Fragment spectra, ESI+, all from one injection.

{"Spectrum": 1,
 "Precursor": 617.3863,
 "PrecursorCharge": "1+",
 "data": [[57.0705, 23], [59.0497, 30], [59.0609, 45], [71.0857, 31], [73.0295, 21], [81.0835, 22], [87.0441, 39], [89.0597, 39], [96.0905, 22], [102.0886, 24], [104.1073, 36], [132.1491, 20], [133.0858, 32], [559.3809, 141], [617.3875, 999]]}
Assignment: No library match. Tentative formulas, best first: C28H53N6O9+ (score 0.24, explains 71%). Small ions: 133.0858 C6H13O3+, 132.1491 C6H18N3+, 104.1073 C5H14NO+, 89.0597 C4H9O2+, 87.0441 C4H7O2+, 71.0857 C5H11+, 59.0609 C2H7N2+, 59.0497 C3H7O+. Often a marker: 133.0858 (polyethylene glycol unit), 104.1073 (choline), 89.0597 (polyethylene glycol unit); isomers are possible. RT = 370 s

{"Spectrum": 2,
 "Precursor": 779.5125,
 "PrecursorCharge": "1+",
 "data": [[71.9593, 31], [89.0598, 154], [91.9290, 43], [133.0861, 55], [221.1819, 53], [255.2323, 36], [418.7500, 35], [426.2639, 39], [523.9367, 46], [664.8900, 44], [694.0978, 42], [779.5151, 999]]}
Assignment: Ion formula probably C38H76NaO14+. Another ion of the same compound would help confirm this. RT = 366 s

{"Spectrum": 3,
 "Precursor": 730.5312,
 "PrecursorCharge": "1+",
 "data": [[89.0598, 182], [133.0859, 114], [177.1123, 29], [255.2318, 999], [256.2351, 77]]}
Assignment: Main product ions: 255.2318 C16H31O2+, 133.0859 C6H13O3+, 89.0598 C4H9O2+. [M+NH4]+ of C36H72O13; probably CCCCCCCCCCCCCC(=O)OCCOCCOCCOCCOCCOCCOCCOCCOCCOCCOCCO or a near isomer. Likely class: Fatty Acyls. RT = 366 s.
Chance of each structure for C36H72O13 [M+NH4]+: CCCCCCCCCCCCCC(=O)OCCOCCOCCOCCOCCOCCOCCOCCOCCOCCOCCO: 74% | something else: 26%

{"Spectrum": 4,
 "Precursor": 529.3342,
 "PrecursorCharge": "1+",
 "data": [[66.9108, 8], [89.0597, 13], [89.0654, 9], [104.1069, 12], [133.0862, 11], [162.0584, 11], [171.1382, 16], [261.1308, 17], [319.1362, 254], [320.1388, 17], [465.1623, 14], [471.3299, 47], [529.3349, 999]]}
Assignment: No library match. No formula scored well. Small ions: 171.1382 C10H19O2+, 89.0597 C4H9O2+. RT = 372 s

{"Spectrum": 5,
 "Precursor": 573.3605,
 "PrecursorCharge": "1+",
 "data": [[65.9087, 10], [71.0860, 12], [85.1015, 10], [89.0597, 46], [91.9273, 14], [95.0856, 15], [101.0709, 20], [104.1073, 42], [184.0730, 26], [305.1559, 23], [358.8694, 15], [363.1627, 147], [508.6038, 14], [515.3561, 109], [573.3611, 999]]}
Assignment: Ion formula probably C28H54NaO10+. This spectrum alone may not be enough to confirm it. RT = 370 s

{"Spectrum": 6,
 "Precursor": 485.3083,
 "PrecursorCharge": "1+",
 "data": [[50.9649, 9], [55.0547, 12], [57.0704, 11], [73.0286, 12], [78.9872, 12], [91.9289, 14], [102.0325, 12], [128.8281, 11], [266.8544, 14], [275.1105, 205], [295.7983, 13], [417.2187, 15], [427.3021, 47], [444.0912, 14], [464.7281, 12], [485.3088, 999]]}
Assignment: C24H46NaO8+; most likely C24H46O8 as [M+Na]+. No structure assigned. This scan alone may not settle the call. RT = 373 s.
Chance of each structure for C24H46O8 [M+Na]+: CCCCCCCCCCCCCC(=O)OCCOCCOCCOCCOCC(=O)O (in silico): 17% | something else: 83%

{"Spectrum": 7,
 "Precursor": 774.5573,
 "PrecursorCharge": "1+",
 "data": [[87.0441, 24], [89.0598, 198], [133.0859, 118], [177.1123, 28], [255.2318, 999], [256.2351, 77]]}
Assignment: [M+NH4]+ of C38H76O14; probably CCCCCCCCCCCCCC(=O)OCCOCCOCCOCCOCCOCCOCCOCCOCCOCCOCCOCCO or a near isomer. RT = 366 s.
Chance of each structure for C38H76O14 [M+NH4]+: CCCCCCCCCCCCCC(=O)OCCOCCOCCOCCOCCOCCOCCOCCOCCOCCOCCOCCO: 71% | something else: 29%

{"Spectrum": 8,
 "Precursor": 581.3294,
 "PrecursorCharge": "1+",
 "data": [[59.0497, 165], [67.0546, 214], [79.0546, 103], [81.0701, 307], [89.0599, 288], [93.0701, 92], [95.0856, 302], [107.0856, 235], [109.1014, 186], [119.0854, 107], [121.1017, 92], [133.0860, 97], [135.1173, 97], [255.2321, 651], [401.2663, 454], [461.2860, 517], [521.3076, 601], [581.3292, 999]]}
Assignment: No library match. No formula scored well. Precursor loses C2H4O2 to 521.3076, C6H12O6 to 401.2663. Small ions: 119.0854 C9H11+, 109.1014 C8H13+, 107.0856 C8H11+, 95.0856 C7H11+, 89.0599 C4H9O2+, 81.0701 C6H9+, 67.0546 C5H7+, 59.0497 C3H7O+. Often a marker: 89.0599 (polyethylene glycol unit); isomers are possible. RT = 372 s

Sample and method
Source: Homo sapiens
Acquired on: Q Exactive
Preparation in this study: DDA LC-MS/MS on Q Exactive; plasma (NIST SRM 1950) alone or spiked with PEG or swab extract.
Method: DDA, Q Exactive
Material: plasma (NIST SRM 1950)
Treatment: spiked with swab extract
Study: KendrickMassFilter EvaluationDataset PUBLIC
